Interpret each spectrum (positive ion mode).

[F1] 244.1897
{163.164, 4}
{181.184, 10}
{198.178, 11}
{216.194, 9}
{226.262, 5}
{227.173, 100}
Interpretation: Ion formula probably C13H26NO3+. Some main peaks are unassigned, so the spectrum may be mixed. RT 28.0 min.

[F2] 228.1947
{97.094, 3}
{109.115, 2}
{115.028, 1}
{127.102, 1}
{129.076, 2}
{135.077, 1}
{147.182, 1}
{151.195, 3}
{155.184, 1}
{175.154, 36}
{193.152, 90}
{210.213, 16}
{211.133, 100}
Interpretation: Ion formula probably C13H26NO2+. This scan alone may not settle the call. Some main peaks are unassigned, so the spectrum may be mixed. RT 27.7 min.

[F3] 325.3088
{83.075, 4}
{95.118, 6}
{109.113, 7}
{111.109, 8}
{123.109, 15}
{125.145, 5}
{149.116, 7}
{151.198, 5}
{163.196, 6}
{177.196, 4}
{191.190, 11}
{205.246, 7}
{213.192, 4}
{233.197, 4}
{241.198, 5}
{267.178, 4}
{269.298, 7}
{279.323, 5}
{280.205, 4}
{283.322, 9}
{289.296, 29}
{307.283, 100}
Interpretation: Ion formula C21H41O2+; adduct and structure open. This scan alone may not settle the call. Some main peaks are unassigned, so the spectrum may be mixed. RT 27.9 min.

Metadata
Sample origin: Homo sapiens
Mass spectrometer: LTQ Orbitrap Velos
Material: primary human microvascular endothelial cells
Treatment: mock infection
Extract: MPLEx chloroform phase (lipids)
Time: 48 h
Method: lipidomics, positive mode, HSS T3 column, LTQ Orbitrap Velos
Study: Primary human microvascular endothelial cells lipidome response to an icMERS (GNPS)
